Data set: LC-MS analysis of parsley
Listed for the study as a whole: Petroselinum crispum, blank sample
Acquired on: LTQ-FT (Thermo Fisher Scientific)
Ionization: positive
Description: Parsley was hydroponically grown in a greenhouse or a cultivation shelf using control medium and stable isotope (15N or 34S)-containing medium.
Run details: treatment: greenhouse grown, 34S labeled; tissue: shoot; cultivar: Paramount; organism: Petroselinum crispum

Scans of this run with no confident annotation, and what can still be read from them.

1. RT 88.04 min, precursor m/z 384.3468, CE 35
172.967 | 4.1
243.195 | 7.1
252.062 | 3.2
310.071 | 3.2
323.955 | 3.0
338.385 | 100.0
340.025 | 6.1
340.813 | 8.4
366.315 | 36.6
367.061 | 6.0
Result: Best ion formula, uncertain: C23H46NO3+. Some main peaks are unassigned, so the spectrum may be mixed.

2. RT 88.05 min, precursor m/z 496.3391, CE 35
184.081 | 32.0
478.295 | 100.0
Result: Best ion formula, uncertain: C24H51NO7P+. Some main peaks are unassigned, so the spectrum may be mixed.

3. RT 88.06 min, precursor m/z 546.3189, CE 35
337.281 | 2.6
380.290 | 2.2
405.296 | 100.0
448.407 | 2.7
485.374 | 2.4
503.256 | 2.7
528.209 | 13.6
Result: Best ion formula, uncertain: C27H49NO8P+. This scan alone may not settle the call.

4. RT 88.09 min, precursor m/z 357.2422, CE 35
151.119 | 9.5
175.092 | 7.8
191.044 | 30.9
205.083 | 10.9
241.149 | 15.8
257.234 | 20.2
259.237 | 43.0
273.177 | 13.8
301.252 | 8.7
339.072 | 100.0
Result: Composition C23H33O3+; not identified further. This scan alone may not settle the call. Some main peaks are unassigned, so the spectrum may be mixed.

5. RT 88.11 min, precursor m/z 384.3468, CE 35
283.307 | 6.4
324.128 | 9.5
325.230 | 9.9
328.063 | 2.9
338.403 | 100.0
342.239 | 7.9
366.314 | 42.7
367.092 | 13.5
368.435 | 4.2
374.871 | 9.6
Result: Best ion formula, uncertain: C23H46NO3+. Some main peaks are unassigned, so the spectrum may be mixed.

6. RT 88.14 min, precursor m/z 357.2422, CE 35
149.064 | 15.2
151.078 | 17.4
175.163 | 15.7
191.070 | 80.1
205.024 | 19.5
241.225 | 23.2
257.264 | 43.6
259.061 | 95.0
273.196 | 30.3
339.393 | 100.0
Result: Composition C23H33O3+; not identified further. This scan alone may not settle the call. Some main peaks are unassigned, so the spectrum may be mixed.

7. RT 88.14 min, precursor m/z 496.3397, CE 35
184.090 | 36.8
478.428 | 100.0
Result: Best ion formula, uncertain: C24H51NO7P+. This scan alone may not settle the call. Some main peaks are unassigned, so the spectrum may be mixed.

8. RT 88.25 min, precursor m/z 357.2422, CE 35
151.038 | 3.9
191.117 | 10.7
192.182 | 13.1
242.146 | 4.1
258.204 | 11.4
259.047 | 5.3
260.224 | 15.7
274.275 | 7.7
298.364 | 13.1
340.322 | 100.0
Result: Composition C23H33O3+; not identified further. This scan alone may not settle the call. Some main peaks are unassigned, so the spectrum may be mixed.

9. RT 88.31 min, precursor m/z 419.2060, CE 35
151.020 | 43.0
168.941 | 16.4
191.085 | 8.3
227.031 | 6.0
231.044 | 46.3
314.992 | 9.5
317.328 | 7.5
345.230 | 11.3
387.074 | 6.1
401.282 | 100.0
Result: Best ion formula, uncertain: C23H31O7+. This ion alone may not settle the call. Some main peaks are unassigned, so the spectrum may be mixed.

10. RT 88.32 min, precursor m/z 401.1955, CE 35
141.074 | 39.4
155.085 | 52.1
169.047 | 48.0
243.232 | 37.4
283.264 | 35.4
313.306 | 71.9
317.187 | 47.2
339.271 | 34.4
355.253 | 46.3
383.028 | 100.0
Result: Best ion formula, uncertain: C23H29O6+. Some main peaks are unassigned, so the spectrum may be mixed.

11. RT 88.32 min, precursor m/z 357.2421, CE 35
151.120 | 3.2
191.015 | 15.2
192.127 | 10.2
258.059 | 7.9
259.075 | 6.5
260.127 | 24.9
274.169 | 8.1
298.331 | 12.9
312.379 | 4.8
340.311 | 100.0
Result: Composition C23H33O3+; not identified further. This scan alone may not settle the call. Some main peaks are unassigned, so the spectrum may be mixed.

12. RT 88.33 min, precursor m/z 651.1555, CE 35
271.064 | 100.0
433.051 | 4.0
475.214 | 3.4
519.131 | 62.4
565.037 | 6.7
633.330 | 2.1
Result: Composition C29H31O17+; not identified further. This scan alone may not settle the call.

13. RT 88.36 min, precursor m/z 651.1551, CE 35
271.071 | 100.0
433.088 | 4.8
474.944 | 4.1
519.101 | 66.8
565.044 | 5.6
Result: Composition C29H31O17+; not identified further. This scan alone may not settle the call. Some main peaks are unassigned, so the spectrum may be mixed.

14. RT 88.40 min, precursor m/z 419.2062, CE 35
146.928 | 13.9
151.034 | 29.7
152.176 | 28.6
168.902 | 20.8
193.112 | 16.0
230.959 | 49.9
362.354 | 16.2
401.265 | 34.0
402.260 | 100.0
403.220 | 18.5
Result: Best ion formula, uncertain: C23H31O7+. This ion alone may not settle the call. Some main peaks are unassigned, so the spectrum may be mixed.

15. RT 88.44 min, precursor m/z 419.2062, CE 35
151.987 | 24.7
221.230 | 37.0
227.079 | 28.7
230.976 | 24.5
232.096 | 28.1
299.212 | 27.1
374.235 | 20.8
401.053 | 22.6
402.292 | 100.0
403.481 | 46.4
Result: Best ion formula, uncertain: C23H31O7+. This ion alone may not settle the call. Some main peaks are unassigned, so the spectrum may be mixed.

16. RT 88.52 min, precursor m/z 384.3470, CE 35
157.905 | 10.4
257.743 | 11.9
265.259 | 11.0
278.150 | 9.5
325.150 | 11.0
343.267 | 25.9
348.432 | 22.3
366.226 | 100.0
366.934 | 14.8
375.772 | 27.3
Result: Best ion formula, uncertain: C23H46NO3+. This scan alone may not settle the call. Some main peaks are unassigned, so the spectrum may be mixed.

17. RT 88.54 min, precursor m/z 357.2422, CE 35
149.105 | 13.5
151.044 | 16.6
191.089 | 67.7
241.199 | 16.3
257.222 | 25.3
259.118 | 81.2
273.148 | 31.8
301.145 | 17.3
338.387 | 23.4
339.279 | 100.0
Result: Composition C23H33O3+; not identified further. This scan alone may not settle the call. Some main peaks are unassigned, so the spectrum may be mixed.

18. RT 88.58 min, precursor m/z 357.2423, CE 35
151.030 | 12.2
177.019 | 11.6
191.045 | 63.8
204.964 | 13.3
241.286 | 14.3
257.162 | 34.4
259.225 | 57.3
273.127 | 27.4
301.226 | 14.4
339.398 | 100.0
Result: Composition C23H33O3+; not identified further. This scan alone may not settle the call. Some main peaks are unassigned, so the spectrum may be mixed.

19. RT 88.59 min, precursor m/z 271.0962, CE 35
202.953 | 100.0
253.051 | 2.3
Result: Best ion formula, uncertain: C16H15O4+. This scan alone may not settle the call. Some main peaks are unassigned, so the spectrum may be mixed.

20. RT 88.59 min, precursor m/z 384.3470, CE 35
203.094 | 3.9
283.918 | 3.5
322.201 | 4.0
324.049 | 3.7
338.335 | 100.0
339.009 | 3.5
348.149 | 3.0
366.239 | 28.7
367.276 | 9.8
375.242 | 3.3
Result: Best ion formula, uncertain: C23H46NO3+. Some main peaks are unassigned, so the spectrum may be mixed.

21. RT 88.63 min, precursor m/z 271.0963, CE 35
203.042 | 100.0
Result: Best ion formula, uncertain: C16H15O4+. This scan alone may not settle the call. Some main peaks are unassigned, so the spectrum may be mixed.

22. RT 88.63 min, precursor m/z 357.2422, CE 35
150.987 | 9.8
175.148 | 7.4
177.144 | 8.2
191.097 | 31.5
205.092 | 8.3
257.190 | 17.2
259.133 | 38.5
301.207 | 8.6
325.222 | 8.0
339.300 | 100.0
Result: Composition C23H33O3+; not identified further. This scan alone may not settle the call. Some main peaks are unassigned, so the spectrum may be mixed.

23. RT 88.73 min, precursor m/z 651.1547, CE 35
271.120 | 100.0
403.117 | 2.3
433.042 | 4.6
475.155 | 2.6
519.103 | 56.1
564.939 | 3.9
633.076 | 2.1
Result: Composition C29H31O17+; not identified further. This scan alone may not settle the call.

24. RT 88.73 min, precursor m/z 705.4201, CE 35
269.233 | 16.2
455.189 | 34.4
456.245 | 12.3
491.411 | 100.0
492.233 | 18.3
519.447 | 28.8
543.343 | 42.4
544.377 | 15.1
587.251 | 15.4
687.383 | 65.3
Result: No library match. Ranked ion formulas (unconfirmed): C33H62N4O10P+ (score 0.15, explains 74%).

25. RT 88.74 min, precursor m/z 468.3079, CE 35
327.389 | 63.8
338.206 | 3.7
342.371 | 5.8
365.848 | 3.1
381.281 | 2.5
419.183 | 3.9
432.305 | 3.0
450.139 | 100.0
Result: Best ion formula, uncertain: C22H47NO7P+. This scan alone may not settle the call. Some main peaks are unassigned, so the spectrum may be mixed.

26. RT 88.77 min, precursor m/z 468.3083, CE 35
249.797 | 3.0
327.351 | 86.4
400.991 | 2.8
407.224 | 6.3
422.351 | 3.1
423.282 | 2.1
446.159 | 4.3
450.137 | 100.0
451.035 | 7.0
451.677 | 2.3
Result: Best ion formula, uncertain: C22H47NO7P+. Some main peaks are unassigned, so the spectrum may be mixed.

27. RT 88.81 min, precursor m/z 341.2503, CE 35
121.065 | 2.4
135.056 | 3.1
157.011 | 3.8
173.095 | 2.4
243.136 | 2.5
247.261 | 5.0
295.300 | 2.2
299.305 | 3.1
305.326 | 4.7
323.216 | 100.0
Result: Best ion formula, uncertain: C20H37O2S+. This scan alone may not settle the call. Some main peaks are unassigned, so the spectrum may be mixed.

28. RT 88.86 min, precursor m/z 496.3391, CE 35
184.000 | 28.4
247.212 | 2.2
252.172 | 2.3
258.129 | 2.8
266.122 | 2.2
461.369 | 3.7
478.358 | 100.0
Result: Composition C24H51NO7P+; not identified further. This scan alone may not settle the call. Some main peaks are unassigned, so the spectrum may be mixed.

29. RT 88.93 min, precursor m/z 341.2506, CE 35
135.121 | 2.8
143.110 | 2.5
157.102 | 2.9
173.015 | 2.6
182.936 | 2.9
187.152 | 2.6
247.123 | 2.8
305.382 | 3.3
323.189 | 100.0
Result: Best ion formula, uncertain: C20H37O2S+. This scan alone may not settle the call. Some main peaks are unassigned, so the spectrum may be mixed.

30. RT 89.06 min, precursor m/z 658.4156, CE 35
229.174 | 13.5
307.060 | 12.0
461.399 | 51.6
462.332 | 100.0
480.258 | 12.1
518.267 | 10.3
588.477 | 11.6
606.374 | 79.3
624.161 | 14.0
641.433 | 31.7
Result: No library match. Ranked ion formulas (unconfirmed): C34H60NO11+ (score 0.50, explains 56%).

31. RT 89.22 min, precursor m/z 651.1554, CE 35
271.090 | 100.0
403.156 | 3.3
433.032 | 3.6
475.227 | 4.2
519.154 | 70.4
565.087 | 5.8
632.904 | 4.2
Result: Composition C29H31O17+; not identified further. This scan alone may not settle the call. Some main peaks are unassigned, so the spectrum may be mixed.

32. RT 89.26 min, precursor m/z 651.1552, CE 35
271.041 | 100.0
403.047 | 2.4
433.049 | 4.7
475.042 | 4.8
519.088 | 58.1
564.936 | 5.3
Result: Composition C29H31O17+; not identified further. This scan alone may not settle the call.

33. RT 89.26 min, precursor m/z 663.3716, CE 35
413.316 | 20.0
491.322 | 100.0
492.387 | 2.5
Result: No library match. Ranked ion formulas (unconfirmed): C30H56N4O10P+ (score 0.16, explains 89%).

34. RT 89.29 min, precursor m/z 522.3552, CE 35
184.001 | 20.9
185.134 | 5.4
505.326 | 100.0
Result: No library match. Ranked ion formulas (unconfirmed): C28H48N3O6+ (score 0.14, explains 68%).
